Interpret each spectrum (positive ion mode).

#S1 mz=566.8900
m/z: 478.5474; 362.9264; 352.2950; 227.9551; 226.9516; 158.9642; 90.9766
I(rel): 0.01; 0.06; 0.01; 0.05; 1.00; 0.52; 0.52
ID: Reads as inorganic or metal-containing ion. (p = 0.80). Retention 619 s.

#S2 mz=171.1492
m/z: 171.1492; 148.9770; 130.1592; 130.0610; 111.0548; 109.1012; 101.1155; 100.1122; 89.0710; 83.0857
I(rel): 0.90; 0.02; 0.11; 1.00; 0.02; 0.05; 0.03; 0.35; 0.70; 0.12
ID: Ion C9H19N2O+, likely [M+H]+ of C9H18N2O; structure open. (p = 0.82). Retention 619 s.
Peaks:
- 171.1492 C9H19N2O+ precursor
- 109.1012 C8H13+ loss of CH6N2O
- 100.1122 C6H14N+ loss of C3H5NO
- 89.0710 C3H9N2O+ loss of C6H10
- 83.0857 C6H11+ loss of C3H8N2O
Structure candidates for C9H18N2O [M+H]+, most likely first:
- 2-amino-N-cyclohexylpropanamide, CC(N)C(=O)NC1CCCCC1 0.25
- 1-Cyclohexyl-3-ethylurea, CCNC(=O)NC1CCCCC1 0.12
- something else 0.63

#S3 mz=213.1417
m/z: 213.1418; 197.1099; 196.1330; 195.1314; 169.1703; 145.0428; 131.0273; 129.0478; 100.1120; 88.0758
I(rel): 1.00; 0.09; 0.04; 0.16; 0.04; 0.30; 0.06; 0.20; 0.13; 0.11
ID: Neutral losses: H2O to 195.1314. Retention 619 s.

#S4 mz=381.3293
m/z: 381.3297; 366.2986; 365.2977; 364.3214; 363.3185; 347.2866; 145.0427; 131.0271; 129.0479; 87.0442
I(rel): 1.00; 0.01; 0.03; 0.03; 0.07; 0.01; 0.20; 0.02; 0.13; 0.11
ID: Neutral losses: H2O to 363.3185. Retention 619 s.

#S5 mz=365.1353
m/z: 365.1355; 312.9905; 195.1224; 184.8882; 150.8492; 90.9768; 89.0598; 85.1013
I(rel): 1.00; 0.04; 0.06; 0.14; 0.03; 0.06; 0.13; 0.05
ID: Tentative composition C20H22NaO5+. This ion alone may not settle the call. Retention 620 s.

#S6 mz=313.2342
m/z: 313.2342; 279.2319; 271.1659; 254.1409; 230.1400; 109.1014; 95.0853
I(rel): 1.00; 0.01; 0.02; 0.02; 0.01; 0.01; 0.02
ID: The ion is C16H34NaO4+. This ion alone may not settle the call. Retention 620 s.

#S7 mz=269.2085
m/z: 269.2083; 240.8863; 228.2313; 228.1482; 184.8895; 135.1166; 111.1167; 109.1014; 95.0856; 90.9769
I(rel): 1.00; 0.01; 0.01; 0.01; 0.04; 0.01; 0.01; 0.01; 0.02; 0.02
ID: No confident match or formula. Retention 621 s.

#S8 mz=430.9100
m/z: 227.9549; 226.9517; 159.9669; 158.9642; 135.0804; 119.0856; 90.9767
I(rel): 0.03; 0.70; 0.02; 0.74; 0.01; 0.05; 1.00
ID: Reads as inorganic or metal-containing ion. (p = 0.80). Retention 622 s.

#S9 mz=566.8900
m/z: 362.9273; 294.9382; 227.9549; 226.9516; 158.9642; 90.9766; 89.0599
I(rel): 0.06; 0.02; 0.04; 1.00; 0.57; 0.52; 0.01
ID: Reads as inorganic or metal-containing ion. (p = 0.80). Retention 625 s.

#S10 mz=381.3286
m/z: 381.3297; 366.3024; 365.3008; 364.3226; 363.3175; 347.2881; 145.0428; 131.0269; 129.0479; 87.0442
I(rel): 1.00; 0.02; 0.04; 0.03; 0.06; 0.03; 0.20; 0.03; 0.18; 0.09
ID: Neutral losses: H2O to 363.3175. Retention 625 s.

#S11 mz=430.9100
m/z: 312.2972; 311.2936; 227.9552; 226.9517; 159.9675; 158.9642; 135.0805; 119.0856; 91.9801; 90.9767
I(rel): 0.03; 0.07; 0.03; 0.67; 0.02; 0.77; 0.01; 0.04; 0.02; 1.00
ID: Reads as inorganic or metal-containing ion. (p = 0.80). Retention 628 s.

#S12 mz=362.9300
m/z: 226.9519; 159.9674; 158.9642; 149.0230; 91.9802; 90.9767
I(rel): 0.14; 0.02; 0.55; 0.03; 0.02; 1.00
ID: Probably not a sample metabolite as such: salt cluster ion, C2H9O10SNa6+. (p = 0.97). Retention 628 s.

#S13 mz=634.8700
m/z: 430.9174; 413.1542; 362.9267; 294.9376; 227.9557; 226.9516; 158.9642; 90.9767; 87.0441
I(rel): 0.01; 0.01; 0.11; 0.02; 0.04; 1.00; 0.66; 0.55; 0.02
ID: Reads as inorganic or metal-containing ion. (p = 0.80). Retention 628 s.

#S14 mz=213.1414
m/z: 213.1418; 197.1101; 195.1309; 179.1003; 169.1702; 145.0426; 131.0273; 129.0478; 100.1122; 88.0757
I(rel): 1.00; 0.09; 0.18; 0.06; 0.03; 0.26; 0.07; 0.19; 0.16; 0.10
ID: Neutral losses: H2O to 195.1309. Retention 630 s.

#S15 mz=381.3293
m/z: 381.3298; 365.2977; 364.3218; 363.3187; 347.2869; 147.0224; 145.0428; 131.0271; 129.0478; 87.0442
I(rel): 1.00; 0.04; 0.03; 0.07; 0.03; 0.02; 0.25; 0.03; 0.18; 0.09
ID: Neutral losses: H2O to 363.3187. Retention 631 s.

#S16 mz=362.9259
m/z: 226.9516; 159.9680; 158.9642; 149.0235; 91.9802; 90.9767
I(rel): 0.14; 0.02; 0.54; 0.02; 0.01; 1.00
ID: Probably not a sample metabolite as such: salt cluster ion, C5H5O10Na6+. (p = 0.94). Retention 634 s.

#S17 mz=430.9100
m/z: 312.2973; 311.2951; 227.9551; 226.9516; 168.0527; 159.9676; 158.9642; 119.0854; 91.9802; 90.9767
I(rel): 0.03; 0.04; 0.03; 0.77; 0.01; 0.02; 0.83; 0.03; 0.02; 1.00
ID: Reads as inorganic or metal-containing ion. (p = 0.80). Retention 637 s.

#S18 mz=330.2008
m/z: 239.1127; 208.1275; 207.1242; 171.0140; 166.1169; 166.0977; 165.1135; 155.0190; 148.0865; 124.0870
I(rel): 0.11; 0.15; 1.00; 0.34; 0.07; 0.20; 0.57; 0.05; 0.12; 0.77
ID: Unassigned. Retention 640 s.

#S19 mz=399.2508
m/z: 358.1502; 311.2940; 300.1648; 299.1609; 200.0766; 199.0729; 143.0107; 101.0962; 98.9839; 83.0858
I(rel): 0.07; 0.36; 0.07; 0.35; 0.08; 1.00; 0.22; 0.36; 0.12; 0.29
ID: [M+H]+ of C18H39O7P, probably Tri(butoxyethyl)phosphate, CCCCOCCOP(=O)(OCCOCCCC)OCCOCCCC. (p = 0.87). Retention 641 s.
Peaks:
- 299.1609 C12H28O6P+ (piece *OP(=O)(OCCOCCCC)OCCOCCCC)
- 199.0729 C6H16O5P+
- 143.0107 C2H8O5P+
- 101.0962 C6H13O+ (piece *CCOCCCC)
- 98.9839 H4O4P+
- 83.0858 C6H11+
Structure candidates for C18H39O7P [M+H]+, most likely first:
- Tri(butoxyethyl)phosphate, CCCCOCCOP(=O)(OCCOCCCC)OCCOCCCC 0.87
- something else 0.13

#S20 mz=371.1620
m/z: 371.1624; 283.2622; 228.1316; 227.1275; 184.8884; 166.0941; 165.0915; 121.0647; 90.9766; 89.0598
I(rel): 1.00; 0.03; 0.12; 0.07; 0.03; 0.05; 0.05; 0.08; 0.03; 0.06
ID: No annotation. Retention 642 s.

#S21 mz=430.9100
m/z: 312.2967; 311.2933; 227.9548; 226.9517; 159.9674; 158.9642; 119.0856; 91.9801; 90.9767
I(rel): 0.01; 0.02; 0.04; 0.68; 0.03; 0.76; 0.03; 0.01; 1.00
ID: Reads as inorganic or metal-containing ion. (p = 0.80). Retention 642 s.

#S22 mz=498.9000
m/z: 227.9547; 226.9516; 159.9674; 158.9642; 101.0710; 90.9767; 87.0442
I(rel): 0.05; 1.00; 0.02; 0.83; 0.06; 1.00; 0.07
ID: Probably not a sample metabolite as such: salt cluster ion, C7H3O10F6Na6+. (p = 0.96). Retention 644 s.

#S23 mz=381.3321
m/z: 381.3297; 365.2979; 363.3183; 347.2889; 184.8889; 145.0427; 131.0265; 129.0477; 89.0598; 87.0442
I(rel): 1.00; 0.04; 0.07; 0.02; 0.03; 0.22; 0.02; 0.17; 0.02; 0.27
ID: Not annotated. Retention 645 s.

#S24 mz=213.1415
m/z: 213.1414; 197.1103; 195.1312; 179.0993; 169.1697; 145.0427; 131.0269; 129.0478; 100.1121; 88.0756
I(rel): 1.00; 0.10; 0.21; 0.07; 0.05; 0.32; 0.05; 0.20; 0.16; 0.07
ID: Neutral losses: H2O to 195.1312. Retention 646 s.

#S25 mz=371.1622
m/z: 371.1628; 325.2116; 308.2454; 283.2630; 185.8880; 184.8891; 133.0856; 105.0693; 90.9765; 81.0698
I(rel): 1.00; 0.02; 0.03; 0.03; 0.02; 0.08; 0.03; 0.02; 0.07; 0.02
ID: No annotation. Retention 648 s.

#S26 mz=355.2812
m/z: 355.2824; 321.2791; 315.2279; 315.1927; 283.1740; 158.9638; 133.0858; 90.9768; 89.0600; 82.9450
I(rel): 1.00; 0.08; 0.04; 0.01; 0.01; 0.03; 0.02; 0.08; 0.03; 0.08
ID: Tentative composition C21H39O4+. This scan alone may not settle the call. Retention 651 s.

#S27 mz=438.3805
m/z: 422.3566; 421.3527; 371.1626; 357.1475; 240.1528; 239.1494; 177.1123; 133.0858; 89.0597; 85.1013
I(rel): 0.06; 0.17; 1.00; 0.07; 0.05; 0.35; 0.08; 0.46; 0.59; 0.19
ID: Ion C23H52NO6+, likely [M+NH4]+ of C23H48O6; structure open. (p = 0.94). Retention 651 s.
Peaks:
- 421.3527 C23H49O6+ loss of NH3
- 239.1494 C10H23O6+ loss of C13H29N
- 85.1013 C6H13+
Structure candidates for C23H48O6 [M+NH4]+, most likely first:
- 2-[2-[2-[2-(2-tridecoxyethoxy)ethoxy]ethoxy]ethoxy]ethanol, CCCCCCCCCCCCCOCCOCCOCCOCCOCCO 0.30
- something else 0.70

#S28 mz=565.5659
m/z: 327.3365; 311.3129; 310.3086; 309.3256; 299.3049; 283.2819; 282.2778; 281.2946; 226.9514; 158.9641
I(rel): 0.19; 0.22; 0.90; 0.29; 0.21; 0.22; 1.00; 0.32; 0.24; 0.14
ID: [M+H]+ of C36H72N2O2; probably N-[2-(hexadecanoylamino)ethyl]octadecanamide, CCCCCCCCCCCCCCCCCC(=O)NCCNC(=O)CCCCCCCCCCCCCCC or a near isomer. Class: Fatty Acyls. (p = 0.73). Retention 654 s.
Peaks:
- 327.3365 C20H43N2O+
- 310.3086 C20H40NO+
- 309.3256 C20H41N2+
- 299.3049 C18H39N2O+
- 282.2778 C18H36NO+
- 281.2946 C18H37N2+
Structure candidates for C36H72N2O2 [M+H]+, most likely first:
- N-[2-(hexadecanoylamino)ethyl]octadecanamide, CCCCCCCCCCCCCCCCCC(=O)NCCNC(=O)CCCCCCCCCCCCCCC 0.73
- something else 0.27

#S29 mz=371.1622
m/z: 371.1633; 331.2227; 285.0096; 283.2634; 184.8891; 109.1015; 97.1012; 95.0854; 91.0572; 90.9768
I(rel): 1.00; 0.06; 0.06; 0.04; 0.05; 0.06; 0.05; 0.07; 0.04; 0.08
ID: Reads as metal adduct ion. This scan alone may not settle the call. (p = 0.84). Retention 656 s.

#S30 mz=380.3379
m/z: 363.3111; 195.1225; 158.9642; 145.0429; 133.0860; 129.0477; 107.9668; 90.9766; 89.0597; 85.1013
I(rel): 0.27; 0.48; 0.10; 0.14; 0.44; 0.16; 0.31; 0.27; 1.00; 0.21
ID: [M+NH4]+ of C20H42O5; probably 3,6,9,12-Tetraoxatetracosan-1-ol, CCCCCCCCCCCCOCCOCCOCCOCCO or a near isomer. (p = 0.81). Retention 657 s.
Peaks:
- 363.3111 C20H43O5+ loss of NH3
- 195.1225 C8H19O5+ loss of C12H27N
- 85.1013 C6H13+
Structure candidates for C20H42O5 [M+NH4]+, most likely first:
- 3,6,9,12-Tetraoxatetracosan-1-ol, CCCCCCCCCCCCOCCOCCOCCOCCO 0.81
- something else 0.19

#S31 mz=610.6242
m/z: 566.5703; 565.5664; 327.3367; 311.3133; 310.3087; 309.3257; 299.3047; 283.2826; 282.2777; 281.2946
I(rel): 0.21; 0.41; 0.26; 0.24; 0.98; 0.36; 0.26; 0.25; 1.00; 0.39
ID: Tentative composition C38H80N3O2+. This ion alone may not settle the call. (p = 0.86). Retention 658 s.
Peaks:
- 565.5664 C36H73N2O2+ loss of C2H7N
- 327.3367 C20H43N2O+
- 310.3087 C20H40NO+
- 309.3257 C20H41N2+
- 299.3047 C18H39N2O+
- 282.2777 C18H36NO+
- 281.2946 C18H37N2+

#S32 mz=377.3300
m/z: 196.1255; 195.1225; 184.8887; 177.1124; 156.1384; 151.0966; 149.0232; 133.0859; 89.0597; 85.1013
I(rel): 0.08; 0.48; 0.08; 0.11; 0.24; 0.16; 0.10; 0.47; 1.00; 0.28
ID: Unknown. Retention 659 s.

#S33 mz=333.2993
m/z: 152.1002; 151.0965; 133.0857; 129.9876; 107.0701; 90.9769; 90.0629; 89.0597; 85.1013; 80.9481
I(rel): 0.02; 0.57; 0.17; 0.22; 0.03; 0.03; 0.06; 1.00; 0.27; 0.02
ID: [M+H]+ of C19H40O4; a weak lead is 2-[2-(2-tridecoxyethoxy)ethoxy]ethanol, CCCCCCCCCCCCCOCCOCCOCCO or something close to it. (p = 0.61). Retention 659 s.
Peaks:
- 151.0965 C6H15O4+ loss of C13H26
- 85.1013 C6H13+
Structure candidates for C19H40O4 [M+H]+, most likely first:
- 2-[2-(2-tridecoxyethoxy)ethoxy]ethanol, CCCCCCCCCCCCCOCCOCCOCCO 0.61
- 2-[2-[2-(11-methyldodecoxy)ethoxy]ethoxy]ethanol, CC(C)CCCCCCCCCCOCCOCCOCCO 0.04
- something else 0.35

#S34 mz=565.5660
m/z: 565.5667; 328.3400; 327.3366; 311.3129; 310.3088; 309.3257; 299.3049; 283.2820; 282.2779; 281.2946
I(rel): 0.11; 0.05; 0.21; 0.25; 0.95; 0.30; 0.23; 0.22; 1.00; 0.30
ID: [M+H]+ of C36H72N2O2; probably N-[2-(hexadecanoylamino)ethyl]octadecanamide, CCCCCCCCCCCCCCCCCC(=O)NCCNC(=O)CCCCCCCCCCCCCCC or a near isomer. Class: Fatty Acyls. (p = 0.73). Retention 660 s.
Peaks:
- 565.5667 C36H73N2O2+ precursor
- 327.3366 C20H43N2O+
- 310.3088 C20H40NO+
- 309.3257 C20H41N2+
- 299.3049 C18H39N2O+
- 282.2779 C18H36NO+
- 281.2946 C18H37N2+
Structure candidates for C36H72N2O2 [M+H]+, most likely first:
- N-[2-(hexadecanoylamino)ethyl]octadecanamide, CCCCCCCCCCCCCCCCCC(=O)NCCNC(=O)CCCCCCCCCCCCCCC 0.73
- something else 0.27

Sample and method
Instrument: Q Exactive
Run type: blank
Method: positive mode
Study: Marine DOM Hawaii K-Bay Survey
